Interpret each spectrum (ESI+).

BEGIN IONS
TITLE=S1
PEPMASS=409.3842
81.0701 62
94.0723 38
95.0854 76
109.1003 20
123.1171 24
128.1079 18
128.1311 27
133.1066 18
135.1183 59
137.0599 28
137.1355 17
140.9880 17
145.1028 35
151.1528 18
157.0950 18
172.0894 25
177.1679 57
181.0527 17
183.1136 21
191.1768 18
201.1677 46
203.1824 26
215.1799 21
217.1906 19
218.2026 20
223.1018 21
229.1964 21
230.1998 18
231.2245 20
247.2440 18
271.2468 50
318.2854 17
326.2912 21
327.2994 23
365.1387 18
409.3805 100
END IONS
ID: By mass alone: 145.1028 C11H13+, 135.1183 C10H15+, 128.1079 C7H14NO+, 123.1171 C9H15+, 95.0854 C7H11+, 81.0701 C6H9+. No formula scored well. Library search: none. Retention time: 9.1 min.

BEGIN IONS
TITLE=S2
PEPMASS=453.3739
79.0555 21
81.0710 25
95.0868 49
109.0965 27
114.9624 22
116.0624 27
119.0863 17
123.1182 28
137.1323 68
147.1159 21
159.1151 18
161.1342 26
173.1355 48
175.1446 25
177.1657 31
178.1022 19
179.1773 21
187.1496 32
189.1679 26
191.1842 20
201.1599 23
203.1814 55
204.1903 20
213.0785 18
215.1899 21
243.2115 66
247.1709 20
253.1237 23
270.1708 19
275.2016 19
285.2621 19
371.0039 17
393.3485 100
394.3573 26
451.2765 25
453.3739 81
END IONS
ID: Ion formula C31H49O2+; adduct and structure open. Retention time: 8.8 min.

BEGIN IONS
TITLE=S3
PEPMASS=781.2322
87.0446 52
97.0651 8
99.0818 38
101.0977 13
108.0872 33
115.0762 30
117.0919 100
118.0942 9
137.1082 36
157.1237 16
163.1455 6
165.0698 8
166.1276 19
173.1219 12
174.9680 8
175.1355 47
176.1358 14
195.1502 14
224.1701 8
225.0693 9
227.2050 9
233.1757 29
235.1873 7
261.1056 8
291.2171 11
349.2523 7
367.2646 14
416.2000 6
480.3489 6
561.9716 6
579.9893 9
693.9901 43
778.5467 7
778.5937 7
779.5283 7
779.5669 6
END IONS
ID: By mass alone: 157.1237 C9H17O2+, 137.1082 C8H13N2+, 117.0919 C6H13O2+, 115.0762 C6H11O2+, 99.0818 C6H11O+, 87.0446 C4H7O2+. No formula scored well. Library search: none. Retention time: 9.2 min.

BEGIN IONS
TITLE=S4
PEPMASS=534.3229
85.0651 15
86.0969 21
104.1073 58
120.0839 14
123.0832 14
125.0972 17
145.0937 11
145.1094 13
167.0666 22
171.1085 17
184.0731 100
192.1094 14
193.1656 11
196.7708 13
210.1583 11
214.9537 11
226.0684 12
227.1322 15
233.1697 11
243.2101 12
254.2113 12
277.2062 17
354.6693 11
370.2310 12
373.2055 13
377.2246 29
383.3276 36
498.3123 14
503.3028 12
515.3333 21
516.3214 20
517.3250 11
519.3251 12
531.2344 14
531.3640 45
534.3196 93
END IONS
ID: Tentative composition C26H49NO8P+. Retention time: 4.1 min.

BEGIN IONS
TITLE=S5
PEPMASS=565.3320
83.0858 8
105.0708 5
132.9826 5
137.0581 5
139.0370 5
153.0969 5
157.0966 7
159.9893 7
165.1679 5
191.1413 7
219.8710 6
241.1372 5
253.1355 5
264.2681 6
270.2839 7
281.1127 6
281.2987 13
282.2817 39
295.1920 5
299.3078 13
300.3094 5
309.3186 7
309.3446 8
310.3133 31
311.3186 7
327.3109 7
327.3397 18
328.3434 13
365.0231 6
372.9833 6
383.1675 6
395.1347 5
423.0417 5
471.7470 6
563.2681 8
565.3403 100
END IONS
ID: By mass alone: 105.0708 C8H9+, 83.0858 C6H11+. No formula scored well. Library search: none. Retention time: 8.5 min.

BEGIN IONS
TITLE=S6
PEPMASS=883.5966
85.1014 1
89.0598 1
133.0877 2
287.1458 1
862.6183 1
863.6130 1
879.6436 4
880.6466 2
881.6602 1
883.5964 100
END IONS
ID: Tentative composition C43H88NaO16+. Another ion of the same compound would help confirm this. Retention time: 5.9 min.

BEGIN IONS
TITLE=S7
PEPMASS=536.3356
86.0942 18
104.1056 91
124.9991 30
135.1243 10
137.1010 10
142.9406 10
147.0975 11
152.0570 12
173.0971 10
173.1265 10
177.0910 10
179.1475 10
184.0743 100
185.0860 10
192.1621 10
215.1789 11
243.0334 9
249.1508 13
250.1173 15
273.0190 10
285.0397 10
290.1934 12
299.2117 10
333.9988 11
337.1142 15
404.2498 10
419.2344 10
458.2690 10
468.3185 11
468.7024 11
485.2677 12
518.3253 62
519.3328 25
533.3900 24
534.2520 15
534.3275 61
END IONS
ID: Tentative composition C26H51NO8P+. Retention time: 4.0 min.

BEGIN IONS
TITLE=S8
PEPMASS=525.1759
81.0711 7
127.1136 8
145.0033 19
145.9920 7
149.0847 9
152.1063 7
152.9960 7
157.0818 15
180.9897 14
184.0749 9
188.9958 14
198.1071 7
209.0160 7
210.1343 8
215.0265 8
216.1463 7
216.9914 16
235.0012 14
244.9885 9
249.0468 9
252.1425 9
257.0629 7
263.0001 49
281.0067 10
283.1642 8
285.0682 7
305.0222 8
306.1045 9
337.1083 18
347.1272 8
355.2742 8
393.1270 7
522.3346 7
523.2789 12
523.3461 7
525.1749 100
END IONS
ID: Tentative composition C26H30NaO10+. Another ion of the same compound would help confirm this. Retention time: 4.9 min.

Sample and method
Organism: Homo sapiens
MS platform: maXis
Recent antibiotic use: <1 month
Material: stool
Extract: ethanol extraction
Clinical group: rotavirus vaccine non-responder
Dataset: CMI - UVA Fecal Metabolomics 10.11.2018
Tags: CMI, GNPS, Fecal, Metabolomics
